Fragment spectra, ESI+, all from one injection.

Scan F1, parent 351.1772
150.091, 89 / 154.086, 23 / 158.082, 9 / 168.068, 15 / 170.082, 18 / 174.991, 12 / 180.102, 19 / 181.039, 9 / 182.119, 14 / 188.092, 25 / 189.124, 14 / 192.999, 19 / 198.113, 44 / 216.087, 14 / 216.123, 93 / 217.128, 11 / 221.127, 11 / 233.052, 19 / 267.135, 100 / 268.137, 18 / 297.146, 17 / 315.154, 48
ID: Ion C14H27N2O8+, likely [M+H]+ of C14H26N2O8; structure open. RT = 0.4 min.
Peaks:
  150.091 C9H12NO+
  154.086 C8H12NO2+
  168.068 C11H8N2+•
  180.102 C10H14NO2+
  188.092 C8H14NO4+
  189.124 C8H17N2O3+
  198.113 C10H16NO3+
  216.087 C9H14NO5+
  216.123 C10H18NO4+
  221.127 C12H17N2O2+
  233.052 C8H11NO7+•
  315.154 C14H23N2O6+ (2 H2O lost)

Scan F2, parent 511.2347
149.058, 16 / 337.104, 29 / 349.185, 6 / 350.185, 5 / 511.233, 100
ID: Tentative composition C20H40NaO13+. Another ion of the same compound would help confirm this. RT = 2.4 min

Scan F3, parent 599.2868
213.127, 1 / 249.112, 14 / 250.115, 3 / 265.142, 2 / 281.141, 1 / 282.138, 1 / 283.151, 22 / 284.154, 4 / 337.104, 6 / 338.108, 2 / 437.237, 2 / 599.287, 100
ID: Ion C24H48NaO15+, likely [M+Na]+ of C24H48O15; structure open. Another ion of the same compound would help confirm this. RT = 2.8 min.
Peaks:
  213.127 C15H17O+
  249.112 C14H17O4+
  265.142 C15H21O4+
  283.151 C13H24NaO5+
  437.237 C20H37O10+
  599.287 C24H48NaO15+ (precursor)

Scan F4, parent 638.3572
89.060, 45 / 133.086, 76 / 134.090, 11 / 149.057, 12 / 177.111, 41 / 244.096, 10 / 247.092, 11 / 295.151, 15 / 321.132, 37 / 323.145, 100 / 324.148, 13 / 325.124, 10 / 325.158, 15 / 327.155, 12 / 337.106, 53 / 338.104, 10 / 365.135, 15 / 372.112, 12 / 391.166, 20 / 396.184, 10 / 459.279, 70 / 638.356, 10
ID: Composition C26H56NO16+; not identified further. Class: Organooxygen compounds. A better scan would help confirm this. RT = 3.0 min.
Peaks:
  89.060 C4H9O2+
  133.086 C6H13O3+
  177.111 C8H17O4+
  244.096 C14H14NO3+
  321.132 C17H21O6+
  325.158 C24H21O+
  337.106 C20H17O5+
  459.279 C20H43O11+
  638.356 C26H56NO16+ (precursor)

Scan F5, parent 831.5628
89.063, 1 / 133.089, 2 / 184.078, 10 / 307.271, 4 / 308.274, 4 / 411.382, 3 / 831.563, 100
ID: Tentative composition C47H80N2O8P+. RT = 8.0 min

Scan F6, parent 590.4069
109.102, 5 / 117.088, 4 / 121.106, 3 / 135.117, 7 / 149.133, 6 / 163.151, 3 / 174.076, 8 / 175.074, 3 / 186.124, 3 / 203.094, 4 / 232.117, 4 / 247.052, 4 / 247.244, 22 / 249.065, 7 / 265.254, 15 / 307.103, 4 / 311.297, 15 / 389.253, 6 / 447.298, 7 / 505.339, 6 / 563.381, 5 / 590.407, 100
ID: Small ions: 174.076 C7H12NO4+, 135.117 C10H15+, 109.102 C8H13+. RT = 10.3 min

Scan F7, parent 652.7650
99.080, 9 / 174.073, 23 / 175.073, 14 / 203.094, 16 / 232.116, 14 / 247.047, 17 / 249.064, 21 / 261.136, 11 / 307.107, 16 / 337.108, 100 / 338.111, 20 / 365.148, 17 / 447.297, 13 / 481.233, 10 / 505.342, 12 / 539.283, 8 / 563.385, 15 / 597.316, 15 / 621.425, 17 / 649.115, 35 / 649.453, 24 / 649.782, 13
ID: Small ions: 99.080 C6H11O+. RT = 11.0 min

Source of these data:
Organism or sample type: Homo sapiens
MS platform: maXis
Preparation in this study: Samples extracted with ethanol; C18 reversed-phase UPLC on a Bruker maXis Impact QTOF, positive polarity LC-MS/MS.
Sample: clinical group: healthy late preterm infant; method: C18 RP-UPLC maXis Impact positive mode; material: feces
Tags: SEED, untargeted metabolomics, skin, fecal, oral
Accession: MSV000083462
